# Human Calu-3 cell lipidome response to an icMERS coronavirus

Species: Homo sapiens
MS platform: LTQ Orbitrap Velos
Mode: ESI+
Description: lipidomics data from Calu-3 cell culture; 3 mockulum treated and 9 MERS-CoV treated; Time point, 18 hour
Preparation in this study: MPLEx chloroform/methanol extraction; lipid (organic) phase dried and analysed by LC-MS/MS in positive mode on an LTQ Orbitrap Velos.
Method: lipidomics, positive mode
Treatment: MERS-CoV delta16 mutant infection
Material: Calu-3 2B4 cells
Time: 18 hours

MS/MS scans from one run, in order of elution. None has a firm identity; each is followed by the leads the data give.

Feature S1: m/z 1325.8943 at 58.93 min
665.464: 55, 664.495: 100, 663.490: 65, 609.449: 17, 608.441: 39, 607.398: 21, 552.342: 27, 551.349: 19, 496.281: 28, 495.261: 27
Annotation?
Best ion formula, uncertain: C84H127O8P2+. Another ion of the same compound would help confirm this. Some main peaks are unassigned, so the spectrum may be mixed.

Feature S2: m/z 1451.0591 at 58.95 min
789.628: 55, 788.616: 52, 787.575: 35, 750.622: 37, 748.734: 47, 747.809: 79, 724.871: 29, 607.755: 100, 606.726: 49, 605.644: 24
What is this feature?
Best ion formula, uncertain: C79H154NO17P2+. Some main peaks are unassigned, so the spectrum may be mixed.

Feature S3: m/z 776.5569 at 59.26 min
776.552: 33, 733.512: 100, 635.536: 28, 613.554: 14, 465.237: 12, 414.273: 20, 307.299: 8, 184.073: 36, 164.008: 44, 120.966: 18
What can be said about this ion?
Best ion formula, uncertain: C45H79NO7P+. A better scan would help confirm this. Confidence 0.63.
Annotated peaks: 776.552 C45H79NO7P+ precursor | 733.512 C43H74O7P+ loss of C2H5N | 613.554 C41H73O3+ | 307.299 C21H39O+ | 184.073 C5H15NO4P+

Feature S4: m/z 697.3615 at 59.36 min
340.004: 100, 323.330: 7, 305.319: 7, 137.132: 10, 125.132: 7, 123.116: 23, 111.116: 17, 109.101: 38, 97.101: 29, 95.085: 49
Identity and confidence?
Small ions: 137.132 C10H17+, 125.132 C9H17+, 123.116 C9H15+, 111.116 C8H15+, 109.101 C8H13+, 97.101 C7H13+, 95.085 C7H11+.

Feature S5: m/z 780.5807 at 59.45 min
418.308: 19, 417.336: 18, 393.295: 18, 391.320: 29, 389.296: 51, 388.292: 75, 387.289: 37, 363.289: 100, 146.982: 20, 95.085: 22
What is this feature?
Small ions: 95.085 C7H11+.

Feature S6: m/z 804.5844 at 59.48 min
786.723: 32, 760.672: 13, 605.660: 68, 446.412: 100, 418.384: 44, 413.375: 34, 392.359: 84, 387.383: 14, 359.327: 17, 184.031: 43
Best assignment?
Composition C47H83NO7P+; not identified further. A better scan would help confirm this.

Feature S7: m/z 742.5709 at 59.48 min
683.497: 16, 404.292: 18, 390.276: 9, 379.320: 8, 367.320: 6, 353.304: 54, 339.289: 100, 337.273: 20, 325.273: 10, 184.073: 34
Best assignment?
Best ion formula, uncertain: C42H81NO7P+.
Annotated peaks: 683.497 C39H72O7P+ loss of C3H9N | 404.292 C21H43NO4P+ | 390.276 C20H41NO4P+ | 379.320 C24H43O3+ | 367.320 C23H43O3+ | 353.304 C22H41O3+ | 339.289 C21H39O3+ | 337.273 C21H37O3+ | 325.273 C20H37O3+ | 184.073 C5H15NO4P+

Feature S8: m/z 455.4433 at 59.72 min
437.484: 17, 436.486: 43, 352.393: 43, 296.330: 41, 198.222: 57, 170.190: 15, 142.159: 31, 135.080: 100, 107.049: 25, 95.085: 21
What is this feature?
Best ion formula, uncertain: C29H59O3+. A better scan would help confirm this.
